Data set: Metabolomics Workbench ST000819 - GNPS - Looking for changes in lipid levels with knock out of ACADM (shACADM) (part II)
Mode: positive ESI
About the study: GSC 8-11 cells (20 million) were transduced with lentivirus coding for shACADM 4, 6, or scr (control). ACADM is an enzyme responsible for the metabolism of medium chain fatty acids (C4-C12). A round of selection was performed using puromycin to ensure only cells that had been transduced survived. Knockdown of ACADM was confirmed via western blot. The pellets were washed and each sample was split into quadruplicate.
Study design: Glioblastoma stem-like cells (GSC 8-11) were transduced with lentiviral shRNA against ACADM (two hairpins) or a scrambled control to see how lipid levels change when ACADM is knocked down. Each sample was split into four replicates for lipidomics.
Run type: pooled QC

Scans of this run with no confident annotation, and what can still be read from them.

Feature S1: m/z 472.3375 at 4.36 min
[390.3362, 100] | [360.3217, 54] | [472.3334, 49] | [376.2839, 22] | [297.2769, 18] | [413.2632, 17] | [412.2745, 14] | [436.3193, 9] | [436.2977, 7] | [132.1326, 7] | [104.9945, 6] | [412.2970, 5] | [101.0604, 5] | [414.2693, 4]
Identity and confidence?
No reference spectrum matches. No formula scored well. Losses from the precursor: C3H9N to 413.2632. Small ions: 101.0604 C5H9O2+.

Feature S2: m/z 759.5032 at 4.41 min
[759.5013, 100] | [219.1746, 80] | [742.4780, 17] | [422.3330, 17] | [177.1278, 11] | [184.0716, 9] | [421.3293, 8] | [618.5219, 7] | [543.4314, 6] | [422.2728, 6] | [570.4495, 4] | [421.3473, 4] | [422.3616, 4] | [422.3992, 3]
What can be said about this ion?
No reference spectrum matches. Ranked ion formulas (unconfirmed): C45H67N4O6+ (88% of fragment height). Losses from the precursor: NH3 to 742.4780.

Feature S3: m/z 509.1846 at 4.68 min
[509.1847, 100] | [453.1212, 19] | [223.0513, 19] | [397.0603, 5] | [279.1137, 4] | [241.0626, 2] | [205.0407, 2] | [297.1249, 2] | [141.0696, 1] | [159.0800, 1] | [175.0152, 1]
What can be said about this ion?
Likely metal adduct ion.

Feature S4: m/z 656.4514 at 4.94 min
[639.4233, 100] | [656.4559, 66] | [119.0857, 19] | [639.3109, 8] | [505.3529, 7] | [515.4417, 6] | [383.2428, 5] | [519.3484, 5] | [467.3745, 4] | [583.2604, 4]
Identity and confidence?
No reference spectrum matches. No formula scored well. Losses from the precursor: NH3 to 639.4233. Small ions: 119.0857 C9H11+.

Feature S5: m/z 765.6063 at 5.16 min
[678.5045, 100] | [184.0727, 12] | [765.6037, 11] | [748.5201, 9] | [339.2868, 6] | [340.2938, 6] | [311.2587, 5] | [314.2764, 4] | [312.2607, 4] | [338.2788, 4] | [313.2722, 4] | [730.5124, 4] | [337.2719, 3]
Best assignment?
Tentatively the lipid SM 36:0;O4 (C41H85N2O8P, [M+H]+).
Peak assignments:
765.6037 C41H86N2O8P+ (precursor)
678.5045 C36H73NO8P+ loss of C5H13N
313.2722 C19H37O3+
311.2587 C19H35O3+
184.0727 C5H15NO4P+

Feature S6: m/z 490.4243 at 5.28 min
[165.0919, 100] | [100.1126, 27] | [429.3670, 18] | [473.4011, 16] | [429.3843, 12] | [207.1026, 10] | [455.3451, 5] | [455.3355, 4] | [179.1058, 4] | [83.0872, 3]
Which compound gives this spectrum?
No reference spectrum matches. Ranked ion formulas (unconfirmed): C31H56NO3+ (57% of fragment height). Under C31H56NO3+: main product ions: 473.4011 C31H53O3+, 207.1026 C12H15O3+, 165.0919 C10H13O2+.

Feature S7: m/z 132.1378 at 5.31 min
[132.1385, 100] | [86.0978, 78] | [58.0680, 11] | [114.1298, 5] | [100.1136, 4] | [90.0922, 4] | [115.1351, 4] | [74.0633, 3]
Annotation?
Tentative composition C7H18NO+. The call may need more than this one scan.

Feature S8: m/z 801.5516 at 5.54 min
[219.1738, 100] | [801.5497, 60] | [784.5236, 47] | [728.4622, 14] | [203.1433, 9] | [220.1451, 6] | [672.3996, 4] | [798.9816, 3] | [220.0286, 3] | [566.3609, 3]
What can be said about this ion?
[M+NH4]+ of C48H69N3O6; best candidate, uncertain: Irganox 3114, CC(C)(C)c1cc(Cn2c(=O)n(Cc3cc(C(C)(C)C)c(O)c(C(C)(C)C)c3)c(=O)n(Cc3cc(C(C)(C)C)c(O)c(C(C)(C)C)c3)c2=O)cc(C(C)(C)C)c1O.
Peak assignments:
801.5497 C48H73N4O6+ (precursor)
784.5236 C48H70N3O6+ loss of NH3
728.4622 C44H62N3O6+ loss of C4H11N
220.1451 C12H18N3O+
219.1738 C15H23O+
203.1433 C14H19O+
Ranked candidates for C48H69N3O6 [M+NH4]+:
Irganox 3114, CC(C)(C)c1cc(Cn2c(=O)n(Cc3cc(C(C)(C)C)c(O)c(C(C)(C)C)c3)c(=O)n(Cc3cc(C(C)(C)C)c(O)c(C(C)(C)C)c3)c2=O)cc(C(C)(C)C)c1O: 66%
something else: 34%
